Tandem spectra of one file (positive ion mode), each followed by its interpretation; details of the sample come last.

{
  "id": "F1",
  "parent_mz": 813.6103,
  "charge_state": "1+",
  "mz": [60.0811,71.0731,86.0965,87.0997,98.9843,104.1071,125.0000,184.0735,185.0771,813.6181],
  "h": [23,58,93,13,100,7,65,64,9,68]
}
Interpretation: By mass alone: 104.1071 C5H14NO+, 86.0965 C5H12N+, 60.0811 C3H10N+. No confident formula. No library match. Elutes at 491 s. CE 53.

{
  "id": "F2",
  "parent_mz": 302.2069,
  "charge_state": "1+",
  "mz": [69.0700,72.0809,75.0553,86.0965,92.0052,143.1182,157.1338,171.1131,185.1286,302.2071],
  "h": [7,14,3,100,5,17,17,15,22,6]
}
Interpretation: Tentatively Ala-Ile-Val, CCC(C)C(NC(=O)C(C)N)C(=O)NC(C(=O)O)C(C)C or a related isomer (C14H27N3O4, [M+H]+). (p = 0.55). Elutes at 495 s. CE 53.
Fragment ions: 302.2071: precursor; 185.1286: C9H17N2O2+; 171.1131: C8H15N2O2+; 157.1338: C8H17N2O+; 143.1182: C7H15N2O+; 86.0965: C5H12N+; 72.0809: C4H10N+; 69.0700: C5H9+
Possible structures for C14H27N3O4 [M+H]+ (probability): Ala-Ile-Val, CCC(C)C(NC(=O)C(C)N)C(=O)NC(C(=O)O)C(C)C (0.55); Ala-Leu-Val, CC(C)CC(NC(=O)C(C)N)C(=O)NC(C(=O)O)C(C)C (0.06); not listed (0.39)

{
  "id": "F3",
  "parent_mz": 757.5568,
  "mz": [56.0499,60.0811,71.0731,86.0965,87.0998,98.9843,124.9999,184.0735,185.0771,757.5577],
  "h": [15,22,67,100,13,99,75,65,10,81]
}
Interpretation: Lipid PC 34:3 (C42H78NO8P, [M+H]+); chains and positions are not fixed. The selected precursor is its M+1 isotope peak. (p = 0.92). Elutes at 495 s. CE 53.

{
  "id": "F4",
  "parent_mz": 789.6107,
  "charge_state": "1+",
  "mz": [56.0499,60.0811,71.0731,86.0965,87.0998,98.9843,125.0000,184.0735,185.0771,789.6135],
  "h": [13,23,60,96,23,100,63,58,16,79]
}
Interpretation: Tentative composition C43H86N2O8P+. Elutes at 495 s. CE 53.
Fragment ions: 789.6135: precursor; 184.0735: C5H15NO4P+; 125.0000: C2H6O4P+; 98.9843: H4O4P+; 86.0965: C5H12N+; 60.0811: C3H10N+; 56.0499: C3H6N+

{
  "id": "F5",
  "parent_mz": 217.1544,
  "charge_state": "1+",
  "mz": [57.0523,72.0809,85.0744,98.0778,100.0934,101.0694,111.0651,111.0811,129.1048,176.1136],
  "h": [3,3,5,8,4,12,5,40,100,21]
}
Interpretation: Tentative composition C10H21N2O3+. Much of the strong signal is not assigned to this ion. Elutes at 498 s. CE 53.

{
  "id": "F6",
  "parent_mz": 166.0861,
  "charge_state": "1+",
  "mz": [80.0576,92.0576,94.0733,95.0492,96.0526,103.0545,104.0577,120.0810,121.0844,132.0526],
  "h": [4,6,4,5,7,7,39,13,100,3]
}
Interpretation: Ion formula C9H12NO2+; adduct and structure open. Much of the strong signal is not assigned to this ion. Elutes at 498 s. CE 53.

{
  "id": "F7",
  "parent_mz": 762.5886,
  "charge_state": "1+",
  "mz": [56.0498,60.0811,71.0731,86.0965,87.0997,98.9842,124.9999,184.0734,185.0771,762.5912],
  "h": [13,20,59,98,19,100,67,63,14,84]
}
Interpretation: By mass alone: 86.0965 C5H12N+, 60.0811 C3H10N+, 56.0498 C3H6N+. No confident formula. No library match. Elutes at 501 s. CE 53.

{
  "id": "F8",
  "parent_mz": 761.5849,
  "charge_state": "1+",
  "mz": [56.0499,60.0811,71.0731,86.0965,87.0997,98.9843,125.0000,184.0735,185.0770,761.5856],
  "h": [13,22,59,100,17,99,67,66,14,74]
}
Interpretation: By mass alone: 86.0965 C5H12N+, 60.0811 C3H10N+, 56.0499 C3H6N+. No confident formula. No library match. Elutes at 501 s. CE 53.

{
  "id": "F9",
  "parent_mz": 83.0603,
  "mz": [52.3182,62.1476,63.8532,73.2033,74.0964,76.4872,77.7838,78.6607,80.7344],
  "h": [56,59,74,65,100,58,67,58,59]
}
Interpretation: Ion formula C4H7N2+; adduct and structure open. This scan alone may not settle the call. Much of the strong signal is not assigned to this ion. Elutes at 504 s. CE 53.

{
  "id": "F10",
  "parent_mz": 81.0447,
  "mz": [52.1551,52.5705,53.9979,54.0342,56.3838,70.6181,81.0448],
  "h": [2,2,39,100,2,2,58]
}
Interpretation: Likely formula C4H4N2 ([M+H]+, ion C4H5N2+). (p = 0.88). Elutes at 504 s. CE 53.
Fragment ions: 81.0448: precursor; 54.0342: C3H4N+
Possible structures for C4H4N2 [M+H]+ (probability): Pyrimidine, c1cncnc1 (0.29); Pyridazine, c1ccnnc1 (0.07); Pyrazine, c1cnccn1 (0.07); not listed (0.57)

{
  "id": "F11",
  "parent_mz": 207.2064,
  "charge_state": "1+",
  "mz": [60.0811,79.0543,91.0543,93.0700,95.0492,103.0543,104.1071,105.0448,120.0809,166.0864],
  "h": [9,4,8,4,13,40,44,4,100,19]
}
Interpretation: By mass alone: 104.1071 C5H14NO+, 60.0811 C3H10N+. Possible markers: 104.1071 (choline). No confident formula. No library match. Elutes at 504 s. CE 53.

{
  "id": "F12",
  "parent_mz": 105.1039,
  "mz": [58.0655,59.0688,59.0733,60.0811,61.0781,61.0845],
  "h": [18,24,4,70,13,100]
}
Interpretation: By mass alone: 60.0811 C3H10N+, 58.0655 C3H8N+. No confident formula. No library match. The spectrum may be mixed. Elutes at 504 s. CE 53.

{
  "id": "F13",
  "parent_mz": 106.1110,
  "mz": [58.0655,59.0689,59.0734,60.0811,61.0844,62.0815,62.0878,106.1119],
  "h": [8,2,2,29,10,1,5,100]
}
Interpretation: By mass alone: 60.0811 C3H10N+. No confident formula. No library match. Elutes at 505 s. CE 53.

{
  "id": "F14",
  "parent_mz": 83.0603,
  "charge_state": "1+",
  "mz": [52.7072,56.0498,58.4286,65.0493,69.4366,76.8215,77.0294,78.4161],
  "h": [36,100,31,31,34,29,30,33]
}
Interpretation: Likely formula C4H6N2 ([M+H]+, ion C4H7N2+). Much of the strong signal is not assigned to this ion. Elutes at 507 s. CE 53.

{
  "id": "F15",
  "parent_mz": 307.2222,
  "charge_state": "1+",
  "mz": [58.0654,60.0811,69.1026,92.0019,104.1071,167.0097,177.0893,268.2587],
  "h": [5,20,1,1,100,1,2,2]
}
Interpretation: By mass alone: 104.1071 C5H14NO+, 60.0811 C3H10N+, 58.0654 C3H8N+. Possible markers: 104.1071 (choline). Tentative formulas, best first: C14H31N2O5+ (score 0.17, explains 73%). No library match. Elutes at 510 s. CE 53.

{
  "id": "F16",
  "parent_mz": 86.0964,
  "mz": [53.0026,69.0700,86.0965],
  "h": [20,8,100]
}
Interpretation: Ion formula C5H12N+; adduct and structure open. Elutes at 511 s. CE 53.

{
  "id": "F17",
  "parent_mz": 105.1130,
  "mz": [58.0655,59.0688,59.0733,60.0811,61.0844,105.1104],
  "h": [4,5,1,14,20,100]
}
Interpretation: By mass alone: 60.0811 C3H10N+, 58.0655 C3H8N+. No confident formula. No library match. Elutes at 511 s. CE 53.

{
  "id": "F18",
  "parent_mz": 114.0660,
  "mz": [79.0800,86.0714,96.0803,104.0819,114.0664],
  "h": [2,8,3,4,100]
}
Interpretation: Likely formula C4H7N3O ([M+H]+, ion C4H8N3O+). Elutes at 511 s. CE 53.

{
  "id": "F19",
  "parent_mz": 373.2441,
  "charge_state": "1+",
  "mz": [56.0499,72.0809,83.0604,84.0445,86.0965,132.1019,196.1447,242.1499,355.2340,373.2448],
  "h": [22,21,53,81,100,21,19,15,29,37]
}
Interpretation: Tentatively Gln-Leu-Ile, CCC(C)C(NC(=O)C(CC(C)C)NC(=O)C(N)CCC(N)=O)C(=O)O or a related isomer (C17H32N4O5, [M+H]+). (p = 0.52). Elutes at 514 s. CE 53.
Fragment ions: 373.2448: precursor; 355.2340: C17H31N4O4+; 242.1499: C11H20N3O3+; 196.1447: C10H18N3O+; 132.1019: C6H14NO2+; 86.0965: C5H12N+; 84.0445: C4H6NO+; 83.0604: C4H7N2+; 72.0809: C4H10N+; 56.0499: C3H6N+
Possible structures for C17H32N4O5 [M+H]+ (probability): Gln-Ile-Leu, CCC(C)C(NC(=O)C(N)CCC(N)=O)C(=O)NC(CC(C)C)C(=O)O (0.08); Gln-Leu-Ile, CCC(C)C(NC(=O)C(CC(C)C)NC(=O)C(N)CCC(N)=O)C(=O)O (0.05); Gln-Leu-Leu, CC(C)CC(NC(=O)C(CC(C)C)NC(=O)C(N)CCC(N)=O)C(=O)O (0.05); not listed (0.82)

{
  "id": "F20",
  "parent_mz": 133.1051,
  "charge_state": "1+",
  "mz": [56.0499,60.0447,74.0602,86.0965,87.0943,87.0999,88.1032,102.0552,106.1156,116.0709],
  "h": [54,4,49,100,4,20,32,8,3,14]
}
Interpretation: Likely formula C6H13NO2 ([M+H]+, ion C6H14NO2+). Class: Carboxylic acids and derivatives. The selected precursor is its M+1 isotope peak. (p = 0.89). Elutes at 517 s. CE 53.

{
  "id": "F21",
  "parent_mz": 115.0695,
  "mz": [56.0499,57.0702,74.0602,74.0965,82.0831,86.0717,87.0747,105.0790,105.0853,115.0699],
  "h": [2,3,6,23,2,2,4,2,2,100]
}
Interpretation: Ion formula C4H8N3O+; adduct and structure open. The selected precursor is its M+1 isotope peak. Elutes at 517 s. CE 53.

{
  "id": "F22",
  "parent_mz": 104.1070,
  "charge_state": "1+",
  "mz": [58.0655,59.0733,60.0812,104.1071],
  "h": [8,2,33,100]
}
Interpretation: Tentatively Choline, C[N+](C)(C)CCO (C5H14NO, [M]+). Class: Organonitrogen compounds. (p = 0.66). Elutes at 520 s. CE 53.
Fragment ions: 104.1071: precursor; 60.0812: C3H10N+; 58.0655: C3H8N+
Possible structures for C5H14NO [M]+ (probability): Choline, C[N+](C)(C)CCO (0.66); not listed (0.34)

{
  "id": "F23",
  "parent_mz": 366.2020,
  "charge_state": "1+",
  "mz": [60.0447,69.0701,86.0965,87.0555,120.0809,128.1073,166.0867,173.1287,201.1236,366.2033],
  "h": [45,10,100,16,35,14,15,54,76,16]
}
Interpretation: Tentatively Ser-Leu-Phe, CC(C)CC(NC(=O)C(N)CO)C(=O)NC(Cc1ccccc1)C(=O)O or a related isomer (C18H27N3O5, [M+H]+). Class: Polypeptides. (p = 0.53). Elutes at 521 s. CE 53.
Fragment ions: 366.2033: precursor; 201.1236: C9H17N2O3+; 173.1287: C8H17N2O2+; 166.0867: C9H12NO2+; 128.1073: C7H14NO+; 120.0809: C8H10N+; 87.0555: C3H7N2O+; 86.0965: C5H12N+; 69.0701: C5H9+; 60.0447: C2H6NO+
Possible structures for C18H27N3O5 [M+H]+ (probability): Ser-Leu-Phe, CC(C)CC(NC(=O)C(N)CO)C(=O)NC(Cc1ccccc1)C(=O)O (0.26); Ser-Ile-Phe, CCC(C)C(NC(=O)C(N)CO)C(=O)NC(Cc1ccccc1)C(=O)O (0.07); not listed (0.67)

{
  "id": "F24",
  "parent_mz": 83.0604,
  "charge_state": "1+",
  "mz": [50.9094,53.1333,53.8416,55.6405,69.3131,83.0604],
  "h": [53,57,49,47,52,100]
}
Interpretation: Ion formula C4H7N2+; adduct and structure open. This scan alone may not settle the call. Much of the strong signal is not assigned to this ion. Elutes at 526 s. CE 53.

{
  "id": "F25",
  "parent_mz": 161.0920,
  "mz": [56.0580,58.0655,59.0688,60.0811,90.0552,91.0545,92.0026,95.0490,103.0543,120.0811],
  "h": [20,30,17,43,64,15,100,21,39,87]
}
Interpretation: Ion formula C6H13N2O3+; adduct and structure open. Elutes at 527 s. CE 53.

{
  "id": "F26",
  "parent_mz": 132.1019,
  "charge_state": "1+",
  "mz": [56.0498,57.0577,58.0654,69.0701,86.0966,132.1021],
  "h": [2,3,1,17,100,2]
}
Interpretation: Likely Isoleucine, CCC(C)C(N)C(=O)O or a close isomer (C6H13NO2, [M+H]+). Class: Carboxylic acids and derivatives. (p = 0.83). Elutes at 530 s. CE 53.
Fragment ions: 132.1021: precursor; 86.0966: C5H12N+; 69.0701: C5H9+
Possible structures for C6H13NO2 [M+H]+ (probability): Isoleucine, CCC(C)C(N)C(=O)O (0.83); not listed (0.17)

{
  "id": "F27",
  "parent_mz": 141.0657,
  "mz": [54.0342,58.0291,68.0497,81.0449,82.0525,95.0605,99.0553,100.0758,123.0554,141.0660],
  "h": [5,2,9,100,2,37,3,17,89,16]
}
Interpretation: Tentatively imidazole propionate, O=C(O)CCc1c[nH]cn1 (C6H8N2O2, [M+H]+). Class: Azoles. (p = 0.52). Elutes at 530 s. CE 53.
Fragment ions: 141.0660: precursor; 123.0554: C6H7N2O+; 95.0605: C5H7N2+; 81.0449: C4H5N2+; 68.0497: C4H6N+; 54.0342: C3H4N+
Possible structures for C6H8N2O2 [M+H]+ (probability): imidazole propionate, O=C(O)CCc1c[nH]cn1 (0.52); 2-(1,2-dihydropyrazin-2-yl)acetic acid, O=C(O)CC1C=NC=CN1 (0.05); not listed (0.43)

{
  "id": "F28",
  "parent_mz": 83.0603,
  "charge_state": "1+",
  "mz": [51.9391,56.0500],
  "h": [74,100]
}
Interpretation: Likely formula C4H6N2 ([M+H]+, ion C4H7N2+). This scan alone may not settle the call. (p = 0.83). Elutes at 530 s. CE 53.
Fragment ions: 56.0500: C3H6N+
Possible structures for C4H6N2 [M+H]+ (probability): Fomepizole, Cc1cn[nH]c1 (0.29); 4-methylimidazole, Cc1cnc[nH]1 (0.05); not listed (0.66)

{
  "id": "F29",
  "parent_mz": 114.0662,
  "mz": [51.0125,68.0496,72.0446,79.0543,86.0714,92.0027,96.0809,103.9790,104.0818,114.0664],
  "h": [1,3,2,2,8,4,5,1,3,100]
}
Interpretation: Ion formula C4H8N3O+; adduct and structure open. This scan alone may not settle the call. Elutes at 533 s. CE 53.

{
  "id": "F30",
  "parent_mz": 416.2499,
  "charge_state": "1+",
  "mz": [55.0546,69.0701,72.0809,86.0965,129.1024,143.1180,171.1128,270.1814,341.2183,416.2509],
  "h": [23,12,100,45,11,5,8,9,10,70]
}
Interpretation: Tentatively CCC(C)C(N)C(=O)NCC(=O)NC(C(=O)NC(C)C(=O)NCC(=O)O)C(C)C or a related isomer (C18H33N5O6, [M+H]+). Class: Polypeptides. (p = 0.54). Elutes at 533 s. CE 53.
Fragment ions: 416.2509: precursor; 341.2183: C16H29N4O4+; 270.1814: C13H24N3O3+; 171.1128: C8H15N2O2+; 143.1180: C7H15N2O+; 129.1024: C6H13N2O+; 86.0965: C5H12N+; 72.0809: C4H10N+; 69.0701: C5H9+; 55.0546: C4H7+
Possible structures for C18H33N5O6 [M+H]+ (probability): CCC(C)C(N)C(=O)NCC(=O)NC(C(=O)NC(C)C(=O)NCC(=O)O)C(C)C (0.54); not listed (0.46)

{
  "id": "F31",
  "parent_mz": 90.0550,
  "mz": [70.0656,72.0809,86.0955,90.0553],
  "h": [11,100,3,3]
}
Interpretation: Tentative composition C3H8NO2+. Much of the strong signal is not assigned to this ion. Elutes at 534 s. CE 53.

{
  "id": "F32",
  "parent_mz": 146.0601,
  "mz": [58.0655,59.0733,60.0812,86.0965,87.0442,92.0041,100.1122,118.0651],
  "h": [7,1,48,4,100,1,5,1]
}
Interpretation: Tentative composition C9H8NO+. Possibly formed in the source. Much of the strong signal is not assigned to this ion. The spectrum may be mixed. Elutes at 536 s. CE 53.

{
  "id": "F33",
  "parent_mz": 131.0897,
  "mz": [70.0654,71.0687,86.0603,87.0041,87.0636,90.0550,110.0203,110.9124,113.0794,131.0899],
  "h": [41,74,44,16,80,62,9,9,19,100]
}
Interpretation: Ion formula C6H12NO2+; adduct and structure open. The selected precursor is its M+1 isotope peak. Elutes at 537 s. CE 53.

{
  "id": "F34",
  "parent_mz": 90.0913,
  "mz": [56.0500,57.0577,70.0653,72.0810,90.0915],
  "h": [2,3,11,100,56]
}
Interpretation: [M+H]+ of C4H11NO, probably Dimethylethanolamine, CN(C)CCO. Class: Organonitrogen compounds. (p = 0.77). Elutes at 540 s. CE 53.
Fragment ions: 90.0915: precursor; 72.0810: C4H10N+
Possible structures for C4H11NO [M+H]+ (probability): Dimethylethanolamine, CN(C)CCO (0.77); not listed (0.23)

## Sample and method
Acquired on: Thermo Q Exactive Orbitrap
This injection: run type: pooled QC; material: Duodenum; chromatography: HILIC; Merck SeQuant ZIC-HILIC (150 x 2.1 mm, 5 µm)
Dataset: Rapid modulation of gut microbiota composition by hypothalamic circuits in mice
